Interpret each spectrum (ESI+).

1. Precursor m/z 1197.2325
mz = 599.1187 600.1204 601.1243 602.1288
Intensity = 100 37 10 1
Tentative composition C64H45O24+. This ion alone may not settle the call. Much of the strong signal is not assigned to this ion. RT 289 s.

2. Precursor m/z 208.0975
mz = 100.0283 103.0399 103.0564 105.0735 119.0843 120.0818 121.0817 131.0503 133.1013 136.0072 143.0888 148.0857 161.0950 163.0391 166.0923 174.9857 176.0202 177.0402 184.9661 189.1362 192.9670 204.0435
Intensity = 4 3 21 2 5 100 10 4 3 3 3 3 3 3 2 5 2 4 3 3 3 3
Candidate ion formulas, none certain: C11H14NO3+ 0.26. Fragments with one fitting formula: 120.0818 C8H10N+. RT 172 s.

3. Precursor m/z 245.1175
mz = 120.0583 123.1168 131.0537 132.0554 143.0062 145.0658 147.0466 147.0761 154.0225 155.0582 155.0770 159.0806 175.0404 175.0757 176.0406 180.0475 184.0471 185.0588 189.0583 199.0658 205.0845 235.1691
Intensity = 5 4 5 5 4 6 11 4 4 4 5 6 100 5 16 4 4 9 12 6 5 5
Tentative composition C15H17O3+. RT 278 s.

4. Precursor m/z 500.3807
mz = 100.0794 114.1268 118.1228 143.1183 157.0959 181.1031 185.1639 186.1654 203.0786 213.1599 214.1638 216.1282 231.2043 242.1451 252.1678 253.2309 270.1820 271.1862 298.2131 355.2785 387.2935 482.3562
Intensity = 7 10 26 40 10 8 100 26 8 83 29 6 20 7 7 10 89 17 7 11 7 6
Fragments with one fitting formula: 143.1183 C7H15N2O+, 118.1228 C6H16NO+. RT 230 s.

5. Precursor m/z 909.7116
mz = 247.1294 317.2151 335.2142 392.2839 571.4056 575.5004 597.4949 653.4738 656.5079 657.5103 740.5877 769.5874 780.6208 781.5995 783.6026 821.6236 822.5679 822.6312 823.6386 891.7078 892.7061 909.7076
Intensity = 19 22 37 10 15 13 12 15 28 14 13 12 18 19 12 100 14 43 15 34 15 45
Tentative composition C55H98NaO8+. RT 697 s.
Annotated peaks: m/z 575.5004 C35H68NaO4+; m/z 653.4738 C39H66NaO6+; m/z 780.6208 C48H85NaO6+•; m/z 781.5995 C47H82NaO7+; m/z 821.6236 C50H86NaO7+ (C5H12O lost); m/z 822.6312 C50H87NaO7+•; m/z 891.7078 C55H96NaO7+ (H2O lost); m/z 909.7076 precursor

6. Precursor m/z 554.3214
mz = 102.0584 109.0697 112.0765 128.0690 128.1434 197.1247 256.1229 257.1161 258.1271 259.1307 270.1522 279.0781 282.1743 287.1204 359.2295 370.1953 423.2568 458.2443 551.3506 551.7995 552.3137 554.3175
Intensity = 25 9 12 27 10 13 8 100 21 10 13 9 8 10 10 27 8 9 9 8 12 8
Fragments with one fitting formula: 128.1434 C8H18N+, 112.0765 C6H10NO+. RT 330 s.

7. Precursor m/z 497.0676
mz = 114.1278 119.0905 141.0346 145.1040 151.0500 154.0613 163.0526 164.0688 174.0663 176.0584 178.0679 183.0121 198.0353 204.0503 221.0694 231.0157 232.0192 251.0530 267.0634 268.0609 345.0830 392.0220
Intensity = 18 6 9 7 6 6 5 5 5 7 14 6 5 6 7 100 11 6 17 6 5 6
Fragments with one fitting formula: 154.0613 C6H8N3O2+, 114.1278 C7H16N+. RT 239 s.

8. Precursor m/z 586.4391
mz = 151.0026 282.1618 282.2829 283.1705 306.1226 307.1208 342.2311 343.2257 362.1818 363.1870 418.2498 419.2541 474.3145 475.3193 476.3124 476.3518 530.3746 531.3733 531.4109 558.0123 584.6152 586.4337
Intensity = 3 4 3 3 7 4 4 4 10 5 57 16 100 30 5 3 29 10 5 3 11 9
Likely formula C36H60NO3P ([M+H]+, ion C36H61NO3P+). Class: Benzene and substituted derivatives. RT 582 s.
Annotated peaks: m/z 418.2498 C24H37NO3P+; m/z 474.3145 C28H45NO3P+; m/z 530.3746 C32H53NO3P+ (C4H8 lost); m/z 586.4337 precursor
Candidates for C36H60NO3P [M+H]+, with the chance of each: CCCCN(CCCC)P(=O)(Oc1ccc(C(C)(C)C)cc1C(C)(C)C)Oc1ccc(C(C)(C)C)cc1C(C)(C)C (in silico) 0.11; CC(C)(C)c1cc(C(C)(C)C)c(OP(N)(=O)Oc2c(C(C)(C)C)cc(C(C)(C)C)cc2C(C)(C)C)c(C(C)(C)C)c1 (in silico) 0.03; not listed 0.86

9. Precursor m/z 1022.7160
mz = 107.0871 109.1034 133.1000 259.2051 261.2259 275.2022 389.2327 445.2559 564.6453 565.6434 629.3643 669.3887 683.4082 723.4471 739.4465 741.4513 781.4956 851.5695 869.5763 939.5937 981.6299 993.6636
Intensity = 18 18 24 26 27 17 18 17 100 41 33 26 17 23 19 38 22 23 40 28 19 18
No annotation. RT 511 s.

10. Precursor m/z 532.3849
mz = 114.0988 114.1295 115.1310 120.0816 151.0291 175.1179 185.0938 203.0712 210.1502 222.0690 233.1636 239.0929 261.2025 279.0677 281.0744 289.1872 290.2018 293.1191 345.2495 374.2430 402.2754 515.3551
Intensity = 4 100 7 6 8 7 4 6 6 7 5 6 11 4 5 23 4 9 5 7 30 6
Tentative composition C29H50N5O4+. Much of the strong signal is not assigned to this ion. RT 202 s.

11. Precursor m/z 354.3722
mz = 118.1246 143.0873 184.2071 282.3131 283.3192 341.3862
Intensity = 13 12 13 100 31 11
Tentative composition C23H48NO+. RT 619 s.

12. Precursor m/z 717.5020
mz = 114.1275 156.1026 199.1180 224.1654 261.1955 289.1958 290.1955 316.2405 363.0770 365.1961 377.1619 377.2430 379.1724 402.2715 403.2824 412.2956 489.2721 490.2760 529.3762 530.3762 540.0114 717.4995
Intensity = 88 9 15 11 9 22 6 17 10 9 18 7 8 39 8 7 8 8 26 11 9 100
Fragments with one fitting formula: 156.1026 C8H14NO2+, 114.1275 C7H16N+. RT 228 s.

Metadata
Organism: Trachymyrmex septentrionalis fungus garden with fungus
Instrument: maXis
Method: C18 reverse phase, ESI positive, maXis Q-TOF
Strain: JKS1884
Material: fungus garden
Extract: dichloromethane-methanol 2:1
Project: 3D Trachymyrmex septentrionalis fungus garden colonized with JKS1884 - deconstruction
